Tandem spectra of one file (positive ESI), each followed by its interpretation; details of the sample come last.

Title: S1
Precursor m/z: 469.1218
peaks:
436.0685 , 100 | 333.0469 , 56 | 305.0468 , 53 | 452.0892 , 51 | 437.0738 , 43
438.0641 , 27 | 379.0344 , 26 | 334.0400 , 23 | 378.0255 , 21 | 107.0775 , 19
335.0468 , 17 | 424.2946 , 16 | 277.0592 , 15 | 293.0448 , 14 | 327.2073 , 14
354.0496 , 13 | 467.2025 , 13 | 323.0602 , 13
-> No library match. Formula: undetermined. Neutral losses: NH3 to 452.0892, C6H10O4 to 323.0602. RT 1248 s.

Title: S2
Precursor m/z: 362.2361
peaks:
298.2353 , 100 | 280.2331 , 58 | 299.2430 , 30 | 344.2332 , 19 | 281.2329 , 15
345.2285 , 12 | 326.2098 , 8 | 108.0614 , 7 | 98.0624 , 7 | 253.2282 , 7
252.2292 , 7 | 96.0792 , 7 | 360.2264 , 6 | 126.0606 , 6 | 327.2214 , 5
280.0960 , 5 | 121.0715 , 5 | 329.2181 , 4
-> Likely formula C18H35NO4S ([M+H]+, ion C18H36NO4S+). A better scan would help confirm this. (p = 0.89). RT 1227 s.
Candidates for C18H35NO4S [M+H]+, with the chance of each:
  C[S+]([O-])CCCNC(=O)CCCCCCCCCCCCC(=O)O (in silico): 11%
  other: 89%
Fragment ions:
  96.0792 C6H10N+
  252.2292 C16H30NO+
  298.2353 C17H32NO3+ (CH4OS lost)
  326.2098 C18H32NO2S+ (2 H2O lost)

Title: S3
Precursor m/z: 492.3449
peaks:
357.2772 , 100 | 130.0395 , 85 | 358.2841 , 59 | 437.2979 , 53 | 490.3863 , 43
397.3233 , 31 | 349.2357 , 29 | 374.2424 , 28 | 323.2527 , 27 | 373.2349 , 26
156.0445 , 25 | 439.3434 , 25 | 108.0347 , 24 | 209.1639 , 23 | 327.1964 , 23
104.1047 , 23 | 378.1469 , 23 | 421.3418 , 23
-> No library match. Candidate ion formulas, none certain: C25H51NO6P+, score 0.30. Small ions: 104.1047 C5H14NO+. Often a marker: 104.1047 (choline); isomers are possible. RT 1220 s.

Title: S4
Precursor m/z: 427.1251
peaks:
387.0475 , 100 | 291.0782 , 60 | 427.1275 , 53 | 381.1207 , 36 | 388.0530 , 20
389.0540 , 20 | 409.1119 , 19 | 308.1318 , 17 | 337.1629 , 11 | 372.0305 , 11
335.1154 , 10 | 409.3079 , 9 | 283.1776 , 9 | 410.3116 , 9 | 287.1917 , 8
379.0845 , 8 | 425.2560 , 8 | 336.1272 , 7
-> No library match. Formula: undetermined. Neutral losses: H2O to 409.1119, CH2O2 to 381.1207. RT 1302 s.

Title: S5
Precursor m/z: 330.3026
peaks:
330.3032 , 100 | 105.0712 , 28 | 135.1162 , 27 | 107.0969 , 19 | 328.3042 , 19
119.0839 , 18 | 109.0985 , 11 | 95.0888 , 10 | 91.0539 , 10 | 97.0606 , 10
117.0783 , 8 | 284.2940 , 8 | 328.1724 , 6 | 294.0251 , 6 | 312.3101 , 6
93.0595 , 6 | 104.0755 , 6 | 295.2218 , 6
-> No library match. Formula: undetermined. Neutral losses: CH2O2 to 284.2940. RT 1222 s.

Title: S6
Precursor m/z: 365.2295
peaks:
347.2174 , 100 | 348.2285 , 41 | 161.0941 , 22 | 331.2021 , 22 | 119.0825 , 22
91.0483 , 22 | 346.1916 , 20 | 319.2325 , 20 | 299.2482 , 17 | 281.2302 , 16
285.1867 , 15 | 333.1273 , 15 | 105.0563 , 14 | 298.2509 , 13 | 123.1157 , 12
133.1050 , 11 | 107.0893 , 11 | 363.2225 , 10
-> Ion formula probably C21H33O5+. A better scan would help confirm this. RT 1224 s.

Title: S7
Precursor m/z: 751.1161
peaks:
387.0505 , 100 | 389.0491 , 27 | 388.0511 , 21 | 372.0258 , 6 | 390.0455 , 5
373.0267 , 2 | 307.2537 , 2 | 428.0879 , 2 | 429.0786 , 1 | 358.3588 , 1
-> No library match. Candidate ion formulas, none certain: C35H27O19+, score 0.35. RT 1303 s.

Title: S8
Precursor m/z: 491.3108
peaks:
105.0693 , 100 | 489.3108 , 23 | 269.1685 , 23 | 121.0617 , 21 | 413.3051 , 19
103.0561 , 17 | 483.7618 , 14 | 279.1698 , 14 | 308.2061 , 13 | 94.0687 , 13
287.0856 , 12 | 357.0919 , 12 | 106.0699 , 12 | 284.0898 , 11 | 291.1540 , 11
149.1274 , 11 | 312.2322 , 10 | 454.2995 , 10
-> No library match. Candidate ion formulas, none certain: C27H43N2O6+, score 0.09. RT 1171 s.

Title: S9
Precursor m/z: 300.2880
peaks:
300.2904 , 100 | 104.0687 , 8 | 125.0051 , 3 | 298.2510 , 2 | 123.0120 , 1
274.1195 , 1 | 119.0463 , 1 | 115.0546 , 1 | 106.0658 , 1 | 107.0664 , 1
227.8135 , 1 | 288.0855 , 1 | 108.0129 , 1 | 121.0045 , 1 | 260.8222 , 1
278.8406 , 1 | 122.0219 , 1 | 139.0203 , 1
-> Ion formula probably C18H38NO2+. A better scan would help confirm this. RT 1193 s.

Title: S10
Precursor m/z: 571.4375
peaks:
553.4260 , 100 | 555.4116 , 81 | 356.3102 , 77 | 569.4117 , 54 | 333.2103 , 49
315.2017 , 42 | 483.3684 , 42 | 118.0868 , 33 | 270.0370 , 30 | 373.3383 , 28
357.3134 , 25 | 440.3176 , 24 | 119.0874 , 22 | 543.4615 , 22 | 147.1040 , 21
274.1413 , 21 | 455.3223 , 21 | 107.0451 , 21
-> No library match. Formula: undetermined. Neutral losses: H2O to 553.4260. Small ions: 118.0868 C5H12NO2+. RT 1282 s.

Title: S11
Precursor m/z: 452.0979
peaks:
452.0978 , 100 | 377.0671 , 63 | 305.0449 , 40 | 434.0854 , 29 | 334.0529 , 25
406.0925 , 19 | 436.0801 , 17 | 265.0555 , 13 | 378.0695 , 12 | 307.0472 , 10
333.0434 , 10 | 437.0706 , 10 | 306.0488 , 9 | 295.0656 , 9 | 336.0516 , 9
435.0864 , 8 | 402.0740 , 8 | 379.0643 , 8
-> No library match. Candidate ion formulas, none certain: C23H18NO9+, score 0.60. The first would be C23H17NO9 as [M+H]+. Assuming C23H18NO9+: assigned ions: 434.0854 C23H16NO8+, 406.0925 C22H16NO7+, 377.0671 C21H13O7+, 336.0516 C18H10NO6+, 334.0529 C15H12NO8+. Neutral losses: H2O to 434.0854, CH2O2 to 406.0925, C2H5NO2 to 377.0671. RT 1245 s.

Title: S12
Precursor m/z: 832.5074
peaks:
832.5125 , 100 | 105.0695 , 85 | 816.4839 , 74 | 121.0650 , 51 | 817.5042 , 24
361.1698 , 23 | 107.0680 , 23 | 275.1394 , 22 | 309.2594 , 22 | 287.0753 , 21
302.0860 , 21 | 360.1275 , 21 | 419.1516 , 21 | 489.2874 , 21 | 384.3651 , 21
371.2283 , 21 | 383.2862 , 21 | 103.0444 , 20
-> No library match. Formula: undetermined. Small ions: 107.0680 C4H11O3+. RT 1173 s.

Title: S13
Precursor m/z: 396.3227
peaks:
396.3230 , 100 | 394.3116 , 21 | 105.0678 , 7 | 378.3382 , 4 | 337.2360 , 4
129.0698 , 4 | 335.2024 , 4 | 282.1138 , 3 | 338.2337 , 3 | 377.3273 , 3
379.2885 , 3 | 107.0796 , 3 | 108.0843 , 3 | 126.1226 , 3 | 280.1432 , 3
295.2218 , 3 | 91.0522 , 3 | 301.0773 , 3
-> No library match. Candidate ion formulas, none certain: C27H42NO+, score 0.14. Small ions: 107.0796 C3H11N2O2+. RT 1189 s.

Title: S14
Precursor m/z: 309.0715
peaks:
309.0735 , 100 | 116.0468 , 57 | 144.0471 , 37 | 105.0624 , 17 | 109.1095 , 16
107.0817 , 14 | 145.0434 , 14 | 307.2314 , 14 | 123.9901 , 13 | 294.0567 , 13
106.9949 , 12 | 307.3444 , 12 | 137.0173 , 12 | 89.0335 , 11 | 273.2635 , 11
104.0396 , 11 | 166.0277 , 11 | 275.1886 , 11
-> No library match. Candidate ion formulas, none certain: C14H11F2N2O4+, score 0.63. The first would be C14H10F2N2O4 as [M+H]+. Assuming C14H11F2N2O4+: fragments: 137.0173 C8H3F2+, 106.9949 C3HF2O2+, 89.0335 C2H5N2O2+. RT 1231 s.

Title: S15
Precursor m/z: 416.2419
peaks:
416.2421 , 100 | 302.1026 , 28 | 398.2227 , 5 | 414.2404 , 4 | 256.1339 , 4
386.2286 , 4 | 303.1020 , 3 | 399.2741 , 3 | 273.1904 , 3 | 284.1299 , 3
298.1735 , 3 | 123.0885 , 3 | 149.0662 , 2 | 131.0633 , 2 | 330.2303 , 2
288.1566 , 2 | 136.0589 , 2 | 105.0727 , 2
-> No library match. Formula: undetermined. Neutral losses: CH2O to 386.2286. RT 1244 s.

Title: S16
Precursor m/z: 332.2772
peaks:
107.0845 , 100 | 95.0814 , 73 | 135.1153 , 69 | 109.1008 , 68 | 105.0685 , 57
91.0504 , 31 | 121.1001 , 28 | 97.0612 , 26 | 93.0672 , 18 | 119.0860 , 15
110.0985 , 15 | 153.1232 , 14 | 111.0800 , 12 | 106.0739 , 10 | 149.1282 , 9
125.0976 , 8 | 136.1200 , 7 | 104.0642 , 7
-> Likely formula C18H34O4 ([M+NH4]+, ion C18H38NO4+). (p = 0.88). RT 1194 s.
Fragment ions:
  105.0685 C8H9+
  107.0845 C8H11+
  109.1008 C8H13+
  111.0800 C7H11O+
  119.0860 C9H11+
  121.1001 C9H13+
  135.1153 C10H15+

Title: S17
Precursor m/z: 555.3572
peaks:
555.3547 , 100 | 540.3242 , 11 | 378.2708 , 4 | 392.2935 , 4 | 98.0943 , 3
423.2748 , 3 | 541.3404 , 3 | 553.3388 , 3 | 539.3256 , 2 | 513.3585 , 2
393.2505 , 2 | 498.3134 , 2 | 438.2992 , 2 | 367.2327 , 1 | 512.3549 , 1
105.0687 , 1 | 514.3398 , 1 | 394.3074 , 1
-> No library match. Formula: undetermined. Small ions: 98.0943 C6H12N+. RT 1337 s.

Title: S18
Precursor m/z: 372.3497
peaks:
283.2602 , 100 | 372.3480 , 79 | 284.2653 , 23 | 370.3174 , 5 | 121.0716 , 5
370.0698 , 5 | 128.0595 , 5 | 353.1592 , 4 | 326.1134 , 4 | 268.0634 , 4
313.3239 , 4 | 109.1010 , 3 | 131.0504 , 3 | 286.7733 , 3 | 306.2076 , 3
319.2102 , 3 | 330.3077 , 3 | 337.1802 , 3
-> Ion formula probably C22H46NO3+. (p = 0.58). RT 1257 s.
Fragment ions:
  283.2602 C18H35O2+ (C4H11NO lost)
  372.3480 C22H46NO3+ (precursor)

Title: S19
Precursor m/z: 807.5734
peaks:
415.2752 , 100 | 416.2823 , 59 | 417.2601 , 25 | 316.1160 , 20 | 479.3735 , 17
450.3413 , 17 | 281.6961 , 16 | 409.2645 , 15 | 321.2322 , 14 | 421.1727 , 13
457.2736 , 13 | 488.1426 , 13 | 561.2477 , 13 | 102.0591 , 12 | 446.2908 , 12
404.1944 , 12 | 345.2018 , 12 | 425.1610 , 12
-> Composition C48H80NaO8+; not identified further. A better scan would help confirm this. (p = 0.92). RT 1225 s.
Candidates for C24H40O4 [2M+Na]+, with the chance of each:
  ChenoDeoxyCholic acid, CC(CCC(=O)O)C1CCC2C3C(O)CC4CC(O)CCC4(C)C3CCC12C: 15%
  Hyodeoxycholic acid, CC(CCC(=O)O)C1CCC2C3CC(O)C4CC(O)CCC4(C)C3CCC12C: 7%
  CC(CCC(=O)O)C1CCC2C3CCC4CC(O)CCC4(C)C3C(O)CC12C: 5%
  1beta,3alpha-Dihydroxy-5beta-cholan-24-oic Acid, CC(CCC(=O)O)C1CCC2C3CCC4CC(O)CC(O)C4(C)C3CCC12C: 3%
  other: 70%
Fragment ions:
  409.2645 C25H38NaO3+
  415.2752 C24H40NaO4+

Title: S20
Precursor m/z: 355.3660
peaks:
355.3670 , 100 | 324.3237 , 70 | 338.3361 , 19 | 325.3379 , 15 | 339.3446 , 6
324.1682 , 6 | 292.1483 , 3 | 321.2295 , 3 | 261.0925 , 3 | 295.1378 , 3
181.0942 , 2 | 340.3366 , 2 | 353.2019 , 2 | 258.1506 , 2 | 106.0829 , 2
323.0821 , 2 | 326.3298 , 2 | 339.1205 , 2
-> Ion formula probably C22H47N2O+. A better scan would help confirm this. (p = 0.59). RT 1305 s.
Fragment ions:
  324.3237 C21H42NO+ (CH5N lost)
  338.3361 C22H44NO+ (NH3 lost)
  355.3670 C22H47N2O+ (precursor)

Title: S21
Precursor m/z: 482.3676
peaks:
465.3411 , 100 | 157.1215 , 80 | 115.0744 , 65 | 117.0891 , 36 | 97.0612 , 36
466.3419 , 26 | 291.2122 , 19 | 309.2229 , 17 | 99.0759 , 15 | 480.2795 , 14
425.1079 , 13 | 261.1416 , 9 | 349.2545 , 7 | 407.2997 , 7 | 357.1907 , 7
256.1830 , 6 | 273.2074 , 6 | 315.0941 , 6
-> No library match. Formula: undetermined. Neutral losses: NH3 to 465.3411. RT 1264 s.

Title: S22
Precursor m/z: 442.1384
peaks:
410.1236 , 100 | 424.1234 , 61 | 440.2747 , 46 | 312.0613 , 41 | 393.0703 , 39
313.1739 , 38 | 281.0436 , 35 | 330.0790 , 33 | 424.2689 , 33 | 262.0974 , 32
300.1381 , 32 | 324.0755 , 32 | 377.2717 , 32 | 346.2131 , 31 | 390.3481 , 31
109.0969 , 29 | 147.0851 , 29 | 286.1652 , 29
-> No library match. Formula: undetermined. Neutral losses: H2O to 424.1234. RT 1183 s.

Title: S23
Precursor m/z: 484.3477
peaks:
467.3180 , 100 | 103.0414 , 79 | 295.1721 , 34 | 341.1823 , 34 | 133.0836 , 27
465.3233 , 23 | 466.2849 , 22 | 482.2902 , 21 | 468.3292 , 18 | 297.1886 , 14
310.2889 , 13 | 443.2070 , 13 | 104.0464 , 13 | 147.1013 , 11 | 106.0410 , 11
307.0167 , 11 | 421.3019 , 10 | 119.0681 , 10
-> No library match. Candidate ion formulas, none certain: C23H50NO9+, score 0.36. Neutral losses: NH3 to 467.3180. Small ions: 119.0681 C5H11O3+. RT 1306 s.

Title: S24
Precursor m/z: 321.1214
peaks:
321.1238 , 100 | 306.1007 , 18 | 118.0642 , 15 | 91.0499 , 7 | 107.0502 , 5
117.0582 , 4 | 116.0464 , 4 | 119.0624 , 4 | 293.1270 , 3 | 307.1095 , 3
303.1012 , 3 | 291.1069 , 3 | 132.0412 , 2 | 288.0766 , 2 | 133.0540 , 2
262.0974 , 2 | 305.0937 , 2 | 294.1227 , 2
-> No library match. Formula: undetermined. Neutral losses: CO to 293.1270, CH2O to 291.1069. RT 1206 s.

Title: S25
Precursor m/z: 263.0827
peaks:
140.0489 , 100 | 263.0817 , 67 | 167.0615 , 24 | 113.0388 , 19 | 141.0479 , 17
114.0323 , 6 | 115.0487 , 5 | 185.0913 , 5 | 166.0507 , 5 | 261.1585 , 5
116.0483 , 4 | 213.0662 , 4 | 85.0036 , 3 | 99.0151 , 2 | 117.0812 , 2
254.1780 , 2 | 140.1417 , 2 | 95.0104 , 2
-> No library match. Candidate ion formulas, none certain: C13H15N2O2S+, score 0.08. RT 1227 s.

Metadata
Organism: Bacteria (unidentified marine isolate)
MS platform: micrOTOF-Q II
Preparation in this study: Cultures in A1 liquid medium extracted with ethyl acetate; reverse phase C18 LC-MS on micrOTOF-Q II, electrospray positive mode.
Study design: Marine bacteria isolates were grown in A1 liquid medium and extracted with ethyl acetate for molecular networking. Isolates are annotated with insecticidal and cytotoxic activity and origin.
This injection: insecticidal activity class: C; method: C18 reverse phase, ESI positive, micrOTOF-Q II; medium: A1 liquid medium; extract: ethyl acetate; material: bacterial culture extract
Data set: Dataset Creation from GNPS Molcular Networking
